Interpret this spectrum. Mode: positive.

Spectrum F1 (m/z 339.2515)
339.252	100 C18H36NaO4+ (precursor)
335.418	4
324.128	5
163.175	5
156.101	4
142.939	20
137.096	4 C9H13O+
119.086	4 C9H11+
110.106	4
109.101	4 C8H13+
95.086	24 C7H11+
82.074	26
81.071	55 C6H9+
69.071	6 C5H9+
Interpretation: Ion formula probably C18H36NaO4+. Elutes at 903 s.
Candidates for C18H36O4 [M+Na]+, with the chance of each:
  9,10-Dihydroxystearic acid, CCCCCCCCC(O)C(O)CCCCCCCC(=O)O: 0.39
  other: 0.61

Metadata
Source: Bacillus amyloliquefaciens
Acquired on: Q Exactive
Preparation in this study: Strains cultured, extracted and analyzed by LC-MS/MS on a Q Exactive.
This injection: strain: GZYCT-4
Title: Tiny Earth JGI strains Batch 1
Repository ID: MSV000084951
